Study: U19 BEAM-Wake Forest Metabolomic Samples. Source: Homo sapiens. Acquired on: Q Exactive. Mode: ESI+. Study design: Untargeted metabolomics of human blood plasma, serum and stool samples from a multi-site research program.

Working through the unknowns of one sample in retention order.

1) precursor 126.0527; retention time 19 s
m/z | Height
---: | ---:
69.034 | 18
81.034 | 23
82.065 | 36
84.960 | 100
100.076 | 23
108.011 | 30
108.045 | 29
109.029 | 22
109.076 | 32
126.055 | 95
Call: Unknown.

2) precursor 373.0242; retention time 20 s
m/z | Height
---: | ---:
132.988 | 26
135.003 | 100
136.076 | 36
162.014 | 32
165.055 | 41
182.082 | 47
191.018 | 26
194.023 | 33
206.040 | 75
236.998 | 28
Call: By mass alone: 136.076 C8H10NO+.

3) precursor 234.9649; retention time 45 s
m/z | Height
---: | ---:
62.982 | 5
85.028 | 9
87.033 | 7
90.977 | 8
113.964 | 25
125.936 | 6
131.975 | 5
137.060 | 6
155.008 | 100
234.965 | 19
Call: Mass differences fit SO3 to 155.008.

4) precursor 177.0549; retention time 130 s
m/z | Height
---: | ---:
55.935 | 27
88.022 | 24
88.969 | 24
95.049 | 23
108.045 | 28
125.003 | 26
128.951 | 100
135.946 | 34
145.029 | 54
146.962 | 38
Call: Best ion formula, uncertain: C10H9O3+. Some main peaks are unassigned, so the spectrum may be mixed.

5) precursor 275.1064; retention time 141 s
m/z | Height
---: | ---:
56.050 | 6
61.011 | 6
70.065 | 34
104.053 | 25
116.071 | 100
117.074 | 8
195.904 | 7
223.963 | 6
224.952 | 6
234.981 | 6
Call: By mass alone: 116.071 C5H10NO2+, 70.065 C4H8N+, 56.050 C3H6N+. Ranked ion formulas (unconfirmed): C11H19N2O4S+ (49% of fragment height).

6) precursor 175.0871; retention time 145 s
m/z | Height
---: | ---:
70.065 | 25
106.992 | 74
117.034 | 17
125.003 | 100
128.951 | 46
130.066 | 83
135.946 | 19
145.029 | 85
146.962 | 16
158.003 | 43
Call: Mass differences fit CH3NO to 130.066. By mass alone: 130.066 C9H8N+.

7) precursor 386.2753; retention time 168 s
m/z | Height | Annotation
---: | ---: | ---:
59.050 | 33 | C3H7O+
85.029 | 6 | C4H5O2+
89.060 | 90 | C4H9O2+
103.076 | 25 | C5H11O2+
133.086 | 45 | C6H13O3+
147.102 | 25 | C7H15O3+
163.039 | 100 | 
191.128 | 7 | C9H19O4+ loss of C8H21NO4
195.066 | 28 | 
369.249 | 9 | C17H37O8+ loss of NH3
Call: Likely formula C17H36O8 ([M+NH4]+, ion C17H40NO8+). Likely class: Organooxygen compounds.

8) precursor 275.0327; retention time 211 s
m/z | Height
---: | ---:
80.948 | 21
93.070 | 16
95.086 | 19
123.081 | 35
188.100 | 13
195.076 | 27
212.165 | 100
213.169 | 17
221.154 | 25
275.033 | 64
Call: Mass differences fit SO3 to 195.076. By mass alone: 123.081 C8H11O+, 95.086 C7H11+, 93.070 C7H9+.

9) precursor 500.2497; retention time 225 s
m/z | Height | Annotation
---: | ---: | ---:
87.044 | 51 | C4H7O2+
91.888 | 13 | 
101.060 | 16 | C5H9O2+
141.019 | 11 | C6H5O4+
151.076 | 100 | C9H11O2+
152.079 | 13 | 
163.076 | 28 | C10H11O2+
191.107 | 34 | C12H15O2+
289.180 | 49 | C18H25O3+
290.184 | 12 | 
Call: Likely formula C24H34O10 ([M+NH4]+, ion C24H38NO10+). This scan alone may not settle the call.

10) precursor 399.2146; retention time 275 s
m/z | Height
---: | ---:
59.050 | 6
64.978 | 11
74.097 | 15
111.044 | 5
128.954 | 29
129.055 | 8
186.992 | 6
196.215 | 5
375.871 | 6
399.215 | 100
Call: Best ion formula, uncertain: C22H32NaO5+. This ion alone may not settle the call.

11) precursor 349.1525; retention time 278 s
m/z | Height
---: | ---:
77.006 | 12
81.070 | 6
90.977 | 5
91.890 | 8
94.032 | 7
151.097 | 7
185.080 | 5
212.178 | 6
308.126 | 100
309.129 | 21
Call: By mass alone: 151.097 C6H15O4+, 81.070 C6H9+.

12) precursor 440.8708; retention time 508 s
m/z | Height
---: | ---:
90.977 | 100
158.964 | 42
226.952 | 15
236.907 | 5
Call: Likely inorganic or metal-containing ion.
